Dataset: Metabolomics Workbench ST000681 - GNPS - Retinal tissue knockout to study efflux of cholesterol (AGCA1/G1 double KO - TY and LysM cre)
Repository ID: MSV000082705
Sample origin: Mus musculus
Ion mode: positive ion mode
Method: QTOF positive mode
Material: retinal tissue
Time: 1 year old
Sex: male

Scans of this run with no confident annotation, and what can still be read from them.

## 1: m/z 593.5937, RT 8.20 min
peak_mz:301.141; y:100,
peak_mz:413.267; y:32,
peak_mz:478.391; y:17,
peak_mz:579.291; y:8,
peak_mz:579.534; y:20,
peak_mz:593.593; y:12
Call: Ion formula probably C38H77N2O2+. A better scan would help confirm this. Much of the strong signal is not assigned to this ion.

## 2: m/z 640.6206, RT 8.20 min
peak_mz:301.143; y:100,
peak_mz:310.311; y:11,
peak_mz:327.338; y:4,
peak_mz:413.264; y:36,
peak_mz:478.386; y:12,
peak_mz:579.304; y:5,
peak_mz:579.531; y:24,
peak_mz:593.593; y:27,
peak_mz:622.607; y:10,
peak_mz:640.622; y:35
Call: Ion formula probably C40H82NO4+.

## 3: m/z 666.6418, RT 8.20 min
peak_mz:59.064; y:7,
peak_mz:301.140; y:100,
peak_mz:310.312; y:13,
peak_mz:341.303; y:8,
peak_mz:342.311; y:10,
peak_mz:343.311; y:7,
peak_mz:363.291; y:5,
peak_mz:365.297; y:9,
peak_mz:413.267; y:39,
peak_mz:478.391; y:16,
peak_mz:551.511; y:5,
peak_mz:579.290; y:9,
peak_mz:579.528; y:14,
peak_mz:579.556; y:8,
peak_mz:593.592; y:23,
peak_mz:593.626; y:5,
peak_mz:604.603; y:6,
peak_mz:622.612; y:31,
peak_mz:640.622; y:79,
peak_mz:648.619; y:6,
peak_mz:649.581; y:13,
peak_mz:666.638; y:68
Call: Likely inorganic or metal-containing ion. A better scan would help confirm this.

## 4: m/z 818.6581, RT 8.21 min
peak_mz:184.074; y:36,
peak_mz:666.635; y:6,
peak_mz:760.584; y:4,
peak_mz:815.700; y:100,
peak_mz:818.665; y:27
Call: Ion formula probably C46H93NO8P+. Much of the strong signal is not assigned to this ion.

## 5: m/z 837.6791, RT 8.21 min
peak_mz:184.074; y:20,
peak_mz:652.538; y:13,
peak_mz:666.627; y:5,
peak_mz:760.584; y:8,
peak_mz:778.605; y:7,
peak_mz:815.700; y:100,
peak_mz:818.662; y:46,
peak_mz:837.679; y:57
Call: Ion formula probably C47H95N2NaO6P+.

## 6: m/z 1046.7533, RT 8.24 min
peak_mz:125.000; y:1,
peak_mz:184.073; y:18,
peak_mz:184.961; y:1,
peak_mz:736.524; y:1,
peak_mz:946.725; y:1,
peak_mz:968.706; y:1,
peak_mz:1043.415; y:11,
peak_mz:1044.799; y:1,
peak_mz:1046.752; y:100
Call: Assigned ions: 736.524 C42H75NO7P+, 184.073 C5H15NO4P+, 125.000 C2H6O4P+. Ion C64H105NO8P+, likely [M+H]+ of C64H104NO8P; structure open.

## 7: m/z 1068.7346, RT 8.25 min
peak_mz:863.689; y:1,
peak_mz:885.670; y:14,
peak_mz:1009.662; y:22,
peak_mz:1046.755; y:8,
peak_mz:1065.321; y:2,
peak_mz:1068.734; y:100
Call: Neutral losses: C3H9N to 1009.662. Ion C64H104NNaO8P+, likely [M+Na]+ of C64H104NO8P; structure open.

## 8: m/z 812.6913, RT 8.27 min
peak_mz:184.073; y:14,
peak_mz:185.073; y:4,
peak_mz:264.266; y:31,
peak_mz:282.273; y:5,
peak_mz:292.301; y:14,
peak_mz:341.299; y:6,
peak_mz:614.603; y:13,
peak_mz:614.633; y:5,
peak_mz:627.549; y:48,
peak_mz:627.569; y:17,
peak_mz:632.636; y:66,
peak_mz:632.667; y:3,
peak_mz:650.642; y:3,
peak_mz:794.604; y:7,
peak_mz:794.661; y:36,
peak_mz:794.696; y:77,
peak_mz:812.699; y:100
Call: Neutral losses: C6H12O6 to 632.636. Main product ions: 650.642 C42H84NO3+, 632.636 C42H82NO2+, 292.301 C20H38N+. Ion formula C48H94NO8+; adduct and structure open. Class: Sphingolipids.
